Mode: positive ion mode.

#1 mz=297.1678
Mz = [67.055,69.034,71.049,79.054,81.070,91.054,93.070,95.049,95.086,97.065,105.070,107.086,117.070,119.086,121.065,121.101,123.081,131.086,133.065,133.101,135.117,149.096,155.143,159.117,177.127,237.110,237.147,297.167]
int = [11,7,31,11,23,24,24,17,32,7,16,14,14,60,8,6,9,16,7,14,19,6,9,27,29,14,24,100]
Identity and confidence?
Neutral losses: C2H4O2 to 237.147. By mass alone: 159.117 C12H15+, 155.143 C10H19O+, 149.096 C10H13O+, 135.117 C10H15+, 121.101 C9H13+, 121.065 C8H9O+, 119.086 C9H11+, 117.070 C9H9+, 107.086 C8H11+, 105.070 C8H9+, 97.065 C6H9O+, 95.086 C7H11+, 95.049 C6H7O+, 93.070 C7H9+, 91.054 C7H7+, 81.070 C6H9+, 79.054 C6H7+, 71.049 C4H7O+, 69.034 C4H5O+, 67.055 C5H7+. No formula scored well. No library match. Retention 4.7 min.

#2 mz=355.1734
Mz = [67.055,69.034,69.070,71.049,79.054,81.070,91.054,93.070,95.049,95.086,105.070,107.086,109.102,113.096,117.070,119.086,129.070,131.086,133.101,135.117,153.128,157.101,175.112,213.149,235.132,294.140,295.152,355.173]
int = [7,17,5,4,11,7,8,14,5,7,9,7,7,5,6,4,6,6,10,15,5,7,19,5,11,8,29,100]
label = ["C5H7+","C4H5O+","C5H9+","C4H7O+","C6H7+","C6H9+","C7H7+","C7H9+","C6H7O+","C7H11+","C8H9+","C8H11+","C8H13+","C7H13O+","C9H9+","C9H11+","C10H9+","","","C10H15+","C10H17O+","C12H13+","C12H15O+","C12H21O3+","C14H19O3+","","C14H24NaO5+ (loss of C2H4O2)","C16H28NaO7+ (precursor)"]
What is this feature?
Ion formula probably C16H28NaO7+. Estimated probability 0.61. Retention 4.7 min.

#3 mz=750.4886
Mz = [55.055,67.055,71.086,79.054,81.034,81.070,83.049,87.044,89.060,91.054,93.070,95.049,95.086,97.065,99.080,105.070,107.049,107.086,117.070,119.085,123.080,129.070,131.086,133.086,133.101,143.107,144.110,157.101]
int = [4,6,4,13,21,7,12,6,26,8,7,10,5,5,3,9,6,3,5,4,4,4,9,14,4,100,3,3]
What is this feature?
By mass alone: 143.107 C8H15O2+, 107.049 C7H7O+, 105.070 C8H9+, 95.086 C7H11+, 95.049 C6H7O+, 93.070 C7H9+, 91.054 C7H7+, 89.060 C4H9O2+, 87.044 C4H7O2+, 83.049 C5H7O+, 81.070 C6H9+, 81.034 C5H5O+, 79.054 C6H7+, 67.055 C5H7+. No formula scored well. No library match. Retention 4.6 min.

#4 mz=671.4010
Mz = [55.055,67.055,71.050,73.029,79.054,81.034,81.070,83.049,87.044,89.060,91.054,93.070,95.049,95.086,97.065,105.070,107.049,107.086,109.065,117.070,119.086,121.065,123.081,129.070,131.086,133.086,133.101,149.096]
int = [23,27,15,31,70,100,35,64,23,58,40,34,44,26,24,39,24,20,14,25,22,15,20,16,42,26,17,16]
label = ["C4H7+","C5H7+","C4H7O+","C3H5O2+","C6H7+","C5H5O+","C6H9+","C5H7O+","C4H7O2+","C4H9O2+","C7H7+","C7H9+","C6H7O+","C7H11+","C6H9O+","C8H9+","C7H7O+","C8H11+","C7H9O+","C9H9+","C9H11+","C8H9O+","C8H11O+","C10H9+","","","","C10H13O+"]
Annotation?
Tentatively Pentamycin, CCCCCC(O)C1C(=O)OC(C)C(O)C=CC=CC=CC=CC=C(C)C(O)C(O)C(O)CC(O)CC(O)CC(O)CC(O)CC1O (C35H58O12, [M+H]+). Estimated probability 0.56. Retention 4.6 min.

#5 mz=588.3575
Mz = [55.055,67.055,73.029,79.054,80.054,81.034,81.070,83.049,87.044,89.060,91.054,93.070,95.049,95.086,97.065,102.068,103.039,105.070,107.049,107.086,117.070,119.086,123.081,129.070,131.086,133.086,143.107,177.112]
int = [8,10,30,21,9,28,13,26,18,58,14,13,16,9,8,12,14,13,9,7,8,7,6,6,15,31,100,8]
label = ["C4H7+","C5H7+","C3H5O2+","C6H7+","","C5H5O+","C6H9+","C5H7O+","C4H7O2+","C4H9O2+","C7H7+","C7H9+","C6H7O+","C7H11+","C6H9O+","","C4H7O3+","C8H9+","C7H7O+","C8H11+","C9H9+","C9H11+","C8H11O+","C10H9+","","","C8H15O2+",""]
Which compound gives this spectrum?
[M+NH4]+ of C26H50O13; a weak lead is CCCCCC(=O)OCCOCCOCCOCCOCCOCCOCCOCCOCCOCC(=O)O or something close to it. Estimated probability 0.50. Retention 4.6 min.
Structure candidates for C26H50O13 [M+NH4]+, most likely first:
CCCCCC(=O)OCCOCCOCCOCCOCCOCCOCCOCCOCCOCC(=O)O 0.29
other 0.71

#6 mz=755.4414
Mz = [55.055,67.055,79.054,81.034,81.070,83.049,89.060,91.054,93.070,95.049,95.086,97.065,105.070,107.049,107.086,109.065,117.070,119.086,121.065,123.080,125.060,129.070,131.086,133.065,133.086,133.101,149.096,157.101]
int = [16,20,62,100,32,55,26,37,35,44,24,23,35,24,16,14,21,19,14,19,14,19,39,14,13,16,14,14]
label = ["C4H7+","C5H7+","C6H7+","C5H5O+","C6H9+","C5H7O+","C4H9O2+","C7H7+","C7H9+","C6H7O+","C7H11+","C6H9O+","C8H9+","C7H7O+","C8H11+","C7H9O+","C9H9+","C9H11+","C8H9O+","C8H11O+","C7H9O2+","C10H9+","","C9H9O+","","","C10H13O+","C12H13+"]
Best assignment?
C34H68NaO16+; most likely C34H68O16 as [M+Na]+. No structure assigned. This ion alone may not settle the call. Estimated probability 0.71. Retention 4.7 min.

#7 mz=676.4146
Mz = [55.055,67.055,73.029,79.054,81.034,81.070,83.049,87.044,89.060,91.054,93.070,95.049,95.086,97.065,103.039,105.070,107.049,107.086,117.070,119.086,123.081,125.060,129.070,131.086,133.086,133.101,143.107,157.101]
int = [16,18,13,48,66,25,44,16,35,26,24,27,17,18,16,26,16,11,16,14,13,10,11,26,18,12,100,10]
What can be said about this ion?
By mass alone: 157.101 C12H13+, 143.107 C8H15O2+, 129.070 C10H9+, 125.060 C7H9O2+, 123.081 C8H11O+, 119.086 C9H11+, 117.070 C9H9+, 107.086 C8H11+, 107.049 C7H7O+, 105.070 C8H9+, 103.039 C4H7O3+, 97.065 C6H9O+, 95.086 C7H11+, 95.049 C6H7O+, 93.070 C7H9+, 91.054 C7H7+, 89.060 C4H9O2+, 87.044 C4H7O2+, 83.049 C5H7O+, 81.070 C6H9+, 81.034 C5H5O+, 79.054 C6H7+, 73.029 C3H5O2+, 67.055 C5H7+, 55.055 C4H7+. No formula scored well. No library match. Retention 4.7 min.

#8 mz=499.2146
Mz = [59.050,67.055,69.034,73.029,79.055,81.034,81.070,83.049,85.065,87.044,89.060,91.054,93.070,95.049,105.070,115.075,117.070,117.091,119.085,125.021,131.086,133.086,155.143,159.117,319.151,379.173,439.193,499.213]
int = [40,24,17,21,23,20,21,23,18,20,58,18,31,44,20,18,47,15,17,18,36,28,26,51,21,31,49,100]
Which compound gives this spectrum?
Neutral losses: C2H4O2 to 439.193, C6H12O6 to 319.151. By mass alone: 159.117 C12H15+, 155.143 C10H19O+, 119.085 C9H11+, 117.091 C6H13O2+, 117.070 C9H9+, 115.075 C6H11O2+, 105.070 C8H9+, 95.049 C6H7O+, 93.070 C7H9+, 91.054 C7H7+, 89.060 C4H9O2+, 87.044 C4H7O2+, 85.065 C5H9O+, 83.049 C5H7O+, 81.070 C6H9+, 81.034 C5H5O+, 79.055 C6H7+, 73.029 C3H5O2+, 69.034 C4H5O+, 67.055 C5H7+, 59.050 C3H7O+. Formula candidates: C22H36NaO11+ (100% of fragment height). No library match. Retention 4.7 min.

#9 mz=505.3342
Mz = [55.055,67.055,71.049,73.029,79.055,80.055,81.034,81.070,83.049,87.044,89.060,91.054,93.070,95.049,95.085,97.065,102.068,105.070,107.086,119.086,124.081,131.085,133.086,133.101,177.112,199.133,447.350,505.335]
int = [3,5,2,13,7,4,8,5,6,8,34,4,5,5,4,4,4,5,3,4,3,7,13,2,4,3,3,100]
label = ["C4H7+","C5H7+","C4H7O+","C3H5O2+","C6H7+","","C5H5O+","C6H9+","C5H7O+","C4H7O2+","C4H9O2+","C7H7+","C7H9+","C6H7O+","C7H11+","C6H9O+","","C8H9+","C8H11+","C9H11+","","","","","","C11H19O3+","","C24H50NaO9+ (precursor)"]
Identity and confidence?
C24H50NaO9+; most likely C24H50O9 as [M+Na]+. No structure assigned. Likely class: Organooxygen compounds. This ion alone may not settle the call. Estimated probability 0.77. Retention 4.6 min.

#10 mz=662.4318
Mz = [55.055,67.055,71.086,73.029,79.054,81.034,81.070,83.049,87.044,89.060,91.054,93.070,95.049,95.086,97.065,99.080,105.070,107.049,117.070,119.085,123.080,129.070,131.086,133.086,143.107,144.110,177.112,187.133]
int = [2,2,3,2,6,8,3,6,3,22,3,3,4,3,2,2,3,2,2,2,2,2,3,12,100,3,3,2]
label = ["","","","","C6H7+","C5H5O+","","C5H7O+","","C4H9O2+ from *CCOCCO","","","","","","","","","","","","","","","C8H15O2+ from *CCOC(=O)CCCCC","","",""]
Annotation?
[M+NH4]+ of C30H60O14, probably CCCCCC(=O)OCCOCCOCCOCCOCCOCCOCCOCCOCCOCCOCCOCCO. Estimated probability 0.72. Retention 4.6 min.
Structure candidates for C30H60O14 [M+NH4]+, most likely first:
CCCCCC(=O)OCCOCCOCCOCCOCCOCCOCCOCCOCCOCCOCCOCCO 0.72
other 0.28

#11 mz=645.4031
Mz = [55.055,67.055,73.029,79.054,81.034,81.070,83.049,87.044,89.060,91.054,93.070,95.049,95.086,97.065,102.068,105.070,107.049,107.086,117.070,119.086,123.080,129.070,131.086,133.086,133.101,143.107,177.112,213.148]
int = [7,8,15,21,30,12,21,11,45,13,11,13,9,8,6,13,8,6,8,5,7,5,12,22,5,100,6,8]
label = ["C4H7+","C5H7+","C3H5O2+","C6H7+","C5H5O+","C6H9+","C5H7O+","C4H7O2+","C4H9O2+","C7H7+","C7H9+","C6H7O+","C7H11+","C6H9O+","","C8H9+","C7H7O+","C8H11+","C9H9+","C9H11+","C8H11O+","C10H9+","","","","C8H15O2+","","C12H21O3+"]
What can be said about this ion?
Ion formula probably C30H61O14+. Estimated probability 0.61. Retention 4.6 min.
Structure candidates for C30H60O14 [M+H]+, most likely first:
CCCCCC(=O)OCCOCCOCCOCCOCCOCCOCCOCCOCCOCCOCCOCCO 0.43
other 0.57

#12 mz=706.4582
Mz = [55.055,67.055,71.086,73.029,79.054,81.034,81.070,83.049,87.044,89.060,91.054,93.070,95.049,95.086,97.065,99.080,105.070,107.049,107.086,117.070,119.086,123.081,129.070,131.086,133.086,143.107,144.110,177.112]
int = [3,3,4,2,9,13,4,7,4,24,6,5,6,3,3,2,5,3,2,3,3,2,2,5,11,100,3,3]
label = ["","","","","C6H7+","C5H5O+","C6H9+","C5H7O+","C4H7O2+","C4H9O2+","C7H7+","C7H9+","C6H7O+","","","","C8H9+","","","","","","","","","C8H15O2+","",""]
Annotation?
C32H68NO15+; most likely C32H64O15 as [M+NH4]+. No structure assigned. Estimated probability 0.89. Retention 4.6 min.
Structure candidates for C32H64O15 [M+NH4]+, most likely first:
CCCCCC(=O)OCCOCCOCCOCCOCCOCCOCCOCCOCCOCCOCCOCCOCCO (in silico) 0.12
other 0.88

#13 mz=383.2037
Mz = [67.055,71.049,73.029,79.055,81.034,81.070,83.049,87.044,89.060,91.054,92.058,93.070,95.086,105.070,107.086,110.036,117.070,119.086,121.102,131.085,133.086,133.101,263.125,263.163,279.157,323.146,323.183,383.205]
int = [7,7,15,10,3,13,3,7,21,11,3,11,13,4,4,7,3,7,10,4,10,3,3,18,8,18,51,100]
label = ["C5H7+","C4H7O+","C3H5O2+","C6H7+","C5H5O+","C6H9+","C5H7O+","C4H7O2+","C4H9O2+","C7H7+","","C7H9+","C7H11+","C8H9+","C8H11+","C6H6O2+•","C9H9+","C9H11+","C9H13+","","","","C13H20NaO4+","C14H24NaO3+","C14H24NaO4+","C15H24NaO6+ (loss of C3H8O)","C16H28NaO5+ (loss of C2H4O2)","C18H32NaO7+ (precursor)"]
Best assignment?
Ion formula probably C18H32NaO7+. Estimated probability 0.56. Retention 4.7 min.

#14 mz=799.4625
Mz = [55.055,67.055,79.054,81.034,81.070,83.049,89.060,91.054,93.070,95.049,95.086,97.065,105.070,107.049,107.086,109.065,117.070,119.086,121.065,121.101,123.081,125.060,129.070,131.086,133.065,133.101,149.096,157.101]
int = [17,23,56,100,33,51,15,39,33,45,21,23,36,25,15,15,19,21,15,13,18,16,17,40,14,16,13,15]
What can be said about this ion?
By mass alone: 157.101 C12H13+, 149.096 C10H13O+, 129.070 C10H9+, 125.060 C7H9O2+, 123.081 C8H11O+, 121.101 C9H13+, 121.065 C8H9O+, 119.086 C9H11+, 117.070 C9H9+, 109.065 C7H9O+, 107.086 C8H11+, 107.049 C7H7O+, 105.070 C8H9+, 97.065 C6H9O+, 95.086 C7H11+, 95.049 C6H7O+, 93.070 C7H9+, 91.054 C7H7+, 89.060 C4H9O2+, 83.049 C5H7O+, 81.070 C6H9+, 81.034 C5H5O+, 79.054 C6H7+, 67.055 C5H7+. No formula scored well. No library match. Retention 4.7 min.

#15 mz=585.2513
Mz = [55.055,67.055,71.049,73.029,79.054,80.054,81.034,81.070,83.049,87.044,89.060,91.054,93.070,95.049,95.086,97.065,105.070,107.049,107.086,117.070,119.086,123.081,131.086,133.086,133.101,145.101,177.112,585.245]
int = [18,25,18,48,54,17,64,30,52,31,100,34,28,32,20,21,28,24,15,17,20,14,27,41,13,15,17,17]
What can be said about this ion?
By mass alone: 145.101 C11H13+, 123.081 C8H11O+, 119.086 C9H11+, 117.070 C9H9+, 107.086 C8H11+, 107.049 C7H7O+, 105.070 C8H9+, 97.065 C6H9O+, 95.086 C7H11+, 95.049 C6H7O+, 93.070 C7H9+, 91.054 C7H7+, 89.060 C4H9O2+, 87.044 C4H7O2+, 83.049 C5H7O+, 81.070 C6H9+, 81.034 C5H5O+, 79.054 C6H7+, 73.029 C3H5O2+, 71.049 C4H7O+, 67.055 C5H7+. Formula candidates: C26H42NaO13+ (96% of fragment height). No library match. Retention 4.7 min.

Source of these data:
Acquired on: Q Exactive
Method: C18 RP-UHPLC Q Exactive positive
Run type: blank
Title: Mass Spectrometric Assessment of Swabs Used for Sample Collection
Tags: Swab, metabolomics, GNPS, feces
